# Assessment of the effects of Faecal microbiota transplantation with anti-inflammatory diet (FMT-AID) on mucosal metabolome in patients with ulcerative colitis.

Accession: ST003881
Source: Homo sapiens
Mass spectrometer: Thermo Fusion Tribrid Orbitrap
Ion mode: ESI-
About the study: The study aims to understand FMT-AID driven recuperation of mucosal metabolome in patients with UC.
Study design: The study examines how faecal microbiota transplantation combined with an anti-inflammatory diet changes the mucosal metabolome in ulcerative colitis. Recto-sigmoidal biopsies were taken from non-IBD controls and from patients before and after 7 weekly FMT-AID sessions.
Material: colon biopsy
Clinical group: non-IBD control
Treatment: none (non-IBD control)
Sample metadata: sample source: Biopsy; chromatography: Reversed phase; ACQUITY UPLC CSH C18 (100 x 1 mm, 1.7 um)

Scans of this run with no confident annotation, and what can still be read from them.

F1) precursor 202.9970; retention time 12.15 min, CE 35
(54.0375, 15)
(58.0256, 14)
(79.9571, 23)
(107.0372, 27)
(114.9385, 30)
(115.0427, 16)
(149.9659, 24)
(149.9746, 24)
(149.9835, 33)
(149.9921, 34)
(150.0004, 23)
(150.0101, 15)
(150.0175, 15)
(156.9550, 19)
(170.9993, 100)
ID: Likely multiply charged ion. This ion alone may not settle the call.

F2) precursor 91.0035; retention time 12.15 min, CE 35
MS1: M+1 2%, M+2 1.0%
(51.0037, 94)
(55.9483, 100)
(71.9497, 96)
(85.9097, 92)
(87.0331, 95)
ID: Likely inorganic or metal-containing ion.

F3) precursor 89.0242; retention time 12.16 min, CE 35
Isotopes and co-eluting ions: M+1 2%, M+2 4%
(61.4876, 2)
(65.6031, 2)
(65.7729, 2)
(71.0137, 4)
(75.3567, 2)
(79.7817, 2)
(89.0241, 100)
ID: The ion is C3H5O3-. This scan alone may not settle the call.

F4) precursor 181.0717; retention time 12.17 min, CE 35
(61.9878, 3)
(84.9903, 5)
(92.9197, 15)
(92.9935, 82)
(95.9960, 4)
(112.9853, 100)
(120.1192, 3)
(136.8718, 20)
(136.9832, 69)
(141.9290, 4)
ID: Ion formula probably C6H13O6-. Some main peaks are unassigned, so the spectrum may be mixed. The spectrum may be mixed.

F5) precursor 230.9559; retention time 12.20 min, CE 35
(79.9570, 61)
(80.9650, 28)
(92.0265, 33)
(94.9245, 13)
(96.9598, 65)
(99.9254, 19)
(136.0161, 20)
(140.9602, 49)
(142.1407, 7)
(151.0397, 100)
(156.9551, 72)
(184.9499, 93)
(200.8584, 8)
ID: Likely inorganic or metal-containing ion. The spectrum may be mixed.

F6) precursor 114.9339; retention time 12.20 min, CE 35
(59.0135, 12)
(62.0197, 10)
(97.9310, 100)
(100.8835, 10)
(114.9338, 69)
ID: Likely inorganic or metal-containing ion.

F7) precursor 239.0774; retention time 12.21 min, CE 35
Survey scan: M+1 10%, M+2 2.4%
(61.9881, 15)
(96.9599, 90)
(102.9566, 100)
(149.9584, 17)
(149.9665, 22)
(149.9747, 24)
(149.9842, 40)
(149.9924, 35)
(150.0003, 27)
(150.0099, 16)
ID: Ion formula probably C8H15O8-. Some main peaks are unassigned, so the spectrum may be mixed.

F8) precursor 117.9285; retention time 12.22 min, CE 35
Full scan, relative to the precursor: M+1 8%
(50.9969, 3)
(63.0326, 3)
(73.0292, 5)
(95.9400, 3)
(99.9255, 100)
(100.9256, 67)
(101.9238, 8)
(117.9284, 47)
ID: Likely inorganic or metal-containing ion.

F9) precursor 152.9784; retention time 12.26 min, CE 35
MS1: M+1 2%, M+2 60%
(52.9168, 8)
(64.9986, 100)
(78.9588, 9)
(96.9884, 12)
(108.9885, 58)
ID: Likely inorganic or metal-containing ion.

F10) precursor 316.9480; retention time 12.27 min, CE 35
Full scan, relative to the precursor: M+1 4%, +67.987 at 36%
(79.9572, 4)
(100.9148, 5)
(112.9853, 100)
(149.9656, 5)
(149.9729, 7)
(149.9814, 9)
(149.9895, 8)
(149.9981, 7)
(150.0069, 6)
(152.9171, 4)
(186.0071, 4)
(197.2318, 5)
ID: Likely inorganic or metal-containing ion.

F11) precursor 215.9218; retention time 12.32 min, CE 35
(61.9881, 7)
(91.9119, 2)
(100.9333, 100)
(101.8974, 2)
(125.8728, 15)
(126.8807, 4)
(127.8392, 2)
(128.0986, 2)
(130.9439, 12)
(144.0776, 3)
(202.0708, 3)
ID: Likely inorganic or metal-containing ion.

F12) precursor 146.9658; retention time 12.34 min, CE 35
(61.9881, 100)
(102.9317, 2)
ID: Likely inorganic or metal-containing ion. This scan alone may not settle the call.

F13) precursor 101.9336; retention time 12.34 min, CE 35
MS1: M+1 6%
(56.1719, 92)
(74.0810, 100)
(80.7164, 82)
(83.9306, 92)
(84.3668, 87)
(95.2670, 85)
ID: Likely inorganic or metal-containing ion. This scan alone may not settle the call.

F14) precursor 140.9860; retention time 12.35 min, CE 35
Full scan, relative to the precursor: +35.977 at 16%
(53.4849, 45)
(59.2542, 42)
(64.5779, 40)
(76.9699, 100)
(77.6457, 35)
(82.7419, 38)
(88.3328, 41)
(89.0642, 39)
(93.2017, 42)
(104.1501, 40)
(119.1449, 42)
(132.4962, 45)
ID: Likely inorganic or metal-containing ion. This scan alone may not settle the call.

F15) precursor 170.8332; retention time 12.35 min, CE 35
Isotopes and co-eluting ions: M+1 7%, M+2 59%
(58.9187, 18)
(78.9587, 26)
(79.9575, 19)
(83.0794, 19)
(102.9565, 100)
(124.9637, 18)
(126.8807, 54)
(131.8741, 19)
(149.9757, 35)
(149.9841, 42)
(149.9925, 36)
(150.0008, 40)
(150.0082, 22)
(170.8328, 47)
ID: Likely inorganic or metal-containing ion.

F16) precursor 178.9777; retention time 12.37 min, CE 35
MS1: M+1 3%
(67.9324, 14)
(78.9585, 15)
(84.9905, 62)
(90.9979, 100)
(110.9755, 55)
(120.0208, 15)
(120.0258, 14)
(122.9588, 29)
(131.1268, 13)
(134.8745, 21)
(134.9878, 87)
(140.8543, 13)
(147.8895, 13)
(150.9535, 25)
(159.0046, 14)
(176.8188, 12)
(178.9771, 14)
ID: Likely inorganic or metal-containing ion.
